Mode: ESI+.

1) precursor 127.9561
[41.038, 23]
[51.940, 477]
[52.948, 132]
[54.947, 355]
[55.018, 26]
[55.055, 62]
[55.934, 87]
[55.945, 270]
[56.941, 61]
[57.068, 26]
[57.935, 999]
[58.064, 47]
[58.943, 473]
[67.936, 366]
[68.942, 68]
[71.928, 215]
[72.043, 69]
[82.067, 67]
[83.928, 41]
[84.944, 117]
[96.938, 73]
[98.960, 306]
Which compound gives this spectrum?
Likely inorganic or metal-containing ion. Observed at 20.9 min.

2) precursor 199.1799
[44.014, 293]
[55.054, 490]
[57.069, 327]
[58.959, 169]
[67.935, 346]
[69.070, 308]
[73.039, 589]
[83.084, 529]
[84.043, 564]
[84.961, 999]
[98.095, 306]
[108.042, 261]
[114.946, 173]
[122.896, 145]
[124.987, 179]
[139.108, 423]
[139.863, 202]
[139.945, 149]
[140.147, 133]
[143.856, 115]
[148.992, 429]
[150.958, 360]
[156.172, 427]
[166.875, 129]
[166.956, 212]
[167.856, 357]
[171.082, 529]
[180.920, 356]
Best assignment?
Best ion formula, uncertain: C11H23N2O+. The call may need more than this one scan. Some main peaks are unassigned, so the spectrum may be mixed. Observed at 21.2 min.

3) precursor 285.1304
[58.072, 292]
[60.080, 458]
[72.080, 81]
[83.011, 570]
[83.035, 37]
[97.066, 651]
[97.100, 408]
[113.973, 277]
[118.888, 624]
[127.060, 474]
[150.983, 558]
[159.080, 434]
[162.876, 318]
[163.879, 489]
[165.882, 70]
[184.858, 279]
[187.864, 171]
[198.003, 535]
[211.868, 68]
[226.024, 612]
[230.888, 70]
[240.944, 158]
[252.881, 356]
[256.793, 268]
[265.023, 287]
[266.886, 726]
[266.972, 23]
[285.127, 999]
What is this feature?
Low-mass fragments fit 72.080 C4H10N+, 60.080 C3H10N+. Formula: undetermined. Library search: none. Observed at 21.2 min.

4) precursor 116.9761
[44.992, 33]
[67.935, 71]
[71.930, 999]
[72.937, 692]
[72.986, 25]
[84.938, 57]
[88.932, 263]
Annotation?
Likely inorganic or metal-containing ion. Observed at 21.5 min.

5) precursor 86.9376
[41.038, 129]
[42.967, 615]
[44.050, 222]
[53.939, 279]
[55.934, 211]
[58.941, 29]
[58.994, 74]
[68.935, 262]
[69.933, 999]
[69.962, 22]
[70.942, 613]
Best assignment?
Formula: undetermined. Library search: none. Observed at 21.8 min.

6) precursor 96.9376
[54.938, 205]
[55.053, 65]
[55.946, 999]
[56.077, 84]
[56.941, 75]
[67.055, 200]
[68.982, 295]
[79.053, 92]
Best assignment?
Likely inorganic or metal-containing ion. Observed at 22.3 min.

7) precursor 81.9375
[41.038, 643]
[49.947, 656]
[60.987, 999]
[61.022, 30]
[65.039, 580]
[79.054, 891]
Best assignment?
Formula: undetermined. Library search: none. Observed at 22.4 min.

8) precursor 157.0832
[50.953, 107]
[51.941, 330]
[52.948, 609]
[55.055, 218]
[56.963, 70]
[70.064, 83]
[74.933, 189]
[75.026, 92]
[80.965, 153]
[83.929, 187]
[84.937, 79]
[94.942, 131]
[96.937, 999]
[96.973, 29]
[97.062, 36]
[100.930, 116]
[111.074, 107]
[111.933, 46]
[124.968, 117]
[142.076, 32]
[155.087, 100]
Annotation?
Likely inorganic or metal-containing ion. Observed at 22.7 min.

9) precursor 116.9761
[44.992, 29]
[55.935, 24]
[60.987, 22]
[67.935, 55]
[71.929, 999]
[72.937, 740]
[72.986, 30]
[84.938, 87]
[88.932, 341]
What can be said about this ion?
Likely inorganic or metal-containing ion. Observed at 22.7 min.

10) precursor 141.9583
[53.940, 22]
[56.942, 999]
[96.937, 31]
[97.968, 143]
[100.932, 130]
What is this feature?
Likely inorganic or metal-containing ion. Observed at 23.0 min.

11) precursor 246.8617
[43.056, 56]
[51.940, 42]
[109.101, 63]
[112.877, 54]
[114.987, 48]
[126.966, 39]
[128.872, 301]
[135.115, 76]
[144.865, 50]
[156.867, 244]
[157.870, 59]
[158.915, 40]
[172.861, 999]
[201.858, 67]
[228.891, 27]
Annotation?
Likely inorganic or metal-containing ion. Observed at 23.2 min.

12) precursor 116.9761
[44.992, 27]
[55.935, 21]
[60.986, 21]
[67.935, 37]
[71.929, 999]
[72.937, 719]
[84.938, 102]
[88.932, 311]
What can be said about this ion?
Likely inorganic or metal-containing ion. Observed at 23.3 min.

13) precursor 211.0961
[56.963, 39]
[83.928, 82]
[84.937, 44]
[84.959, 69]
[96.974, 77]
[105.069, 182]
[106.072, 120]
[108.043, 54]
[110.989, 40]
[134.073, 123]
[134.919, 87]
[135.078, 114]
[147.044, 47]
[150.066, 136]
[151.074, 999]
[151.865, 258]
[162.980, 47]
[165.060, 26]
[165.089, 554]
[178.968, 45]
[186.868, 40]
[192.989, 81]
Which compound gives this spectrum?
Best ion formula, uncertain: C11H15O4+. The call may need more than this one scan. Observed at 23.7 min.
Possible structures for C11H14O4 [M+H]+ (probability): 3-(3,5-dimethoxyphenyl)propanoic acid, COc1cc(CCC(=O)O)cc(OC)c1 (0.17); COc1ccc(CCC(=O)O)cc1OC (0.05); something else (0.78)
Peaks: 105.069 C8H9+; 134.073 C9H10O+•; 147.044 C9H7O2+ (loss of C2H8O2); 151.074 C9H11O2+ (loss of C2H4O2)

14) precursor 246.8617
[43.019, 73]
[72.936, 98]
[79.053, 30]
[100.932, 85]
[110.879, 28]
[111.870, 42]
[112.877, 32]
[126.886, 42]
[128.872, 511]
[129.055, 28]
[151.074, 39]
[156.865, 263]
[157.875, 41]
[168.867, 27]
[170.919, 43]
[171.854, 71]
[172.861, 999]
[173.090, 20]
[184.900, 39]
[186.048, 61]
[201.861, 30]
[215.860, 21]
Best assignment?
Likely inorganic or metal-containing ion. Observed at 23.8 min.

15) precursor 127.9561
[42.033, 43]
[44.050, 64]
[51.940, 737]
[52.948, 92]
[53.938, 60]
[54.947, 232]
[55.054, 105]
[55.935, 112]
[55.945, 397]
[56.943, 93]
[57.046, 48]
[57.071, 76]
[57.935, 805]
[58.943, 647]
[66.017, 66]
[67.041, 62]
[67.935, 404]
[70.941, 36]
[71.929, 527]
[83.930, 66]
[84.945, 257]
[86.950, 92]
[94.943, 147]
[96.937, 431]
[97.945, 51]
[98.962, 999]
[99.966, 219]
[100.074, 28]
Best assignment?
Likely inorganic or metal-containing ion. Observed at 24.3 min.

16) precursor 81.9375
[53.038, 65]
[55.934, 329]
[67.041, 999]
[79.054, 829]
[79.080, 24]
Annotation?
Formula: undetermined. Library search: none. Observed at 24.3 min.

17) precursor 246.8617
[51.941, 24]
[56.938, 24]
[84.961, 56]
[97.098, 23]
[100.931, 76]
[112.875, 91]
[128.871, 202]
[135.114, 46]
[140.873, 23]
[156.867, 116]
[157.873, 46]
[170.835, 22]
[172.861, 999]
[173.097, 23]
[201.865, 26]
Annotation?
Likely inorganic or metal-containing ion. Observed at 24.5 min.

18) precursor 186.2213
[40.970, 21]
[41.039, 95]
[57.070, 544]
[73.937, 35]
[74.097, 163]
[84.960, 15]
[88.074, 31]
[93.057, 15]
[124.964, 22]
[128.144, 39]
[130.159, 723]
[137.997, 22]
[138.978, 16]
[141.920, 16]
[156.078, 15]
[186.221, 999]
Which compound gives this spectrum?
Best ion formula, uncertain: C12H28N+. The call may need more than this one scan. Observed at 24.7 min.
Peaks: 41.039 C3H5+; 57.070 C4H9+; 128.144 C8H18N+ (loss of C4H10); 130.159 C8H20N+ (loss of C4H8); 186.221 precursor

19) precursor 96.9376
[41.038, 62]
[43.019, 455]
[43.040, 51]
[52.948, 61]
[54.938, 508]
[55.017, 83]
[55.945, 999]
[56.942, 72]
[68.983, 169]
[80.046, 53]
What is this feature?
Likely inorganic or metal-containing ion. Observed at 24.8 min.

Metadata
Source: Homo sapiens
Mass spectrometer: 6545 Q-TOF LC/MS
Study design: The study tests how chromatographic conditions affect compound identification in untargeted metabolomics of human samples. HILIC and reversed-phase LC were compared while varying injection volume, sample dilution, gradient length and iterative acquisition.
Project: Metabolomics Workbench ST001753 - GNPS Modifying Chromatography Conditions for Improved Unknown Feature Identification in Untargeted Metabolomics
Keywords: GNPS
MassIVE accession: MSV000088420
